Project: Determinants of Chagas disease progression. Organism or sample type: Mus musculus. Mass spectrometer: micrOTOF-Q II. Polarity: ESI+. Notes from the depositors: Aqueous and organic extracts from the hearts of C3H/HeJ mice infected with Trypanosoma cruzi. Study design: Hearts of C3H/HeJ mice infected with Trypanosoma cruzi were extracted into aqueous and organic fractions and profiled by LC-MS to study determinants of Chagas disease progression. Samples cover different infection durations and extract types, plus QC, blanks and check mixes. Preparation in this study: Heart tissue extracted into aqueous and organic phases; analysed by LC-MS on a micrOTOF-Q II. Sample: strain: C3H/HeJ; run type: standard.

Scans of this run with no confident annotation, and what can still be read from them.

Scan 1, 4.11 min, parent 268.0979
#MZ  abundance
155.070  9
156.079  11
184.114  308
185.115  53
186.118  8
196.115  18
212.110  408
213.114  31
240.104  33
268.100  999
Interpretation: The ion is C16H14NO3+. A better scan would help confirm this.

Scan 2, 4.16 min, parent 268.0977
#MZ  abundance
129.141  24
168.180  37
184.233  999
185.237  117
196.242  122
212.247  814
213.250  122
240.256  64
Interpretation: Ion formula probably C16H14NO3+. A better scan would help confirm this.

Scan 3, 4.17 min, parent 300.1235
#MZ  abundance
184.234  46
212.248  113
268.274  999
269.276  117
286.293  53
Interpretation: The ion is C17H18NO4+. A better scan would help confirm this. Some main peaks are unassigned, so the spectrum may be mixed.

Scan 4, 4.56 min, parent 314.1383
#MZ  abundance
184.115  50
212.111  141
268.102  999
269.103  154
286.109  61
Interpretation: Ion formula probably C18H20NO4+. This ion alone may not settle the call. Some main peaks are unassigned, so the spectrum may be mixed.

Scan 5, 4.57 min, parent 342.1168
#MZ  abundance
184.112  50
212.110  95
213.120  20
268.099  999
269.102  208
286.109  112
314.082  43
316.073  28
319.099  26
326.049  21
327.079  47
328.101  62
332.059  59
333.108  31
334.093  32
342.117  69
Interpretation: Ranked ion formulas (unconfirmed): C19H17FNO4+ (score 0.23, explains 62%).

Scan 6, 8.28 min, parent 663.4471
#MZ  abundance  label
225.077  33
251.055  32
328.100  42
383.140  120  C22H24O4P+
384.134  49
439.201  293  C26H32O4P+
440.212  105
495.261  999  C30H40O4P+
496.268  320
497.267  58
501.566  30
551.329  352  C34H48O4P+
552.340  122
553.340  43  C34H50O4P+
607.394  138  C38H56O4P+
608.418  38
609.409  33
663.447  50  C42H64O4P+ (precursor)
Interpretation: Likely Tris(2,4-di-tert-butylphenyl)phosphate, CC(C)(C)c1ccc(OP(=O)(Oc2ccc(C(C)(C)C)cc2C(C)(C)C)Oc2ccc(C(C)(C)C)cc2C(C)(C)C)c(C(C)(C)C)c1 (C42H63O4P, [M+H]+). Class: Organic phosphoric acids and derivatives. Confidence 0.83.
Chance of each structure for C42H63O4P [M+H]+: Tris(2,4-di-tert-butylphenyl)phosphate, CC(C)(C)c1ccc(OP(=O)(Oc2ccc(C(C)(C)C)cc2C(C)(C)C)Oc2ccc(C(C)(C)C)cc2C(C)(C)C)c(C(C)(C)C)c1 83%; something else 17%

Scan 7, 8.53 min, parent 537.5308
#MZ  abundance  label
281.294  144  C18H37N2+
282.283  999  C18H36NO+
283.285  165
284.285  40
299.310  110
300.310  31
Interpretation: [M+H]+ of C34H68N2O2; a weak lead is N-[2-(hexadecanoylamino)ethyl]hexadecanamide, CCCCCCCCCCCCCCCC(=O)NCCNC(=O)CCCCCCCCCCCCCCC or something close to it. Class: Fatty Acyls. Confidence 0.68.
Chance of each structure for C34H68N2O2 [M+H]+: N-[2-(hexadecanoylamino)ethyl]hexadecanamide, CCCCCCCCCCCCCCCC(=O)NCCNC(=O)CCCCCCCCCCCCCCC 68%; something else 32%

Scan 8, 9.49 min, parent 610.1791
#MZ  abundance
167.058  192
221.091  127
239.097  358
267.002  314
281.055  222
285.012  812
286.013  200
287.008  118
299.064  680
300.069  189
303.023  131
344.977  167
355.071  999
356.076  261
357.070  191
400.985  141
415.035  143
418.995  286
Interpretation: Likely siloxane background ion. Confidence 0.95.

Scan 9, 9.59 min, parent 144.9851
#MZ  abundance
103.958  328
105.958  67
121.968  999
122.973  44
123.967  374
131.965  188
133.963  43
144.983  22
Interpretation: Likely inorganic or metal-containing ion. Confidence 0.80.

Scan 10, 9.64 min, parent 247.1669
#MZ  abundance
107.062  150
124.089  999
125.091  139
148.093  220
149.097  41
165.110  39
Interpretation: Ion formula probably C16H23O2+. Confidence 0.54.
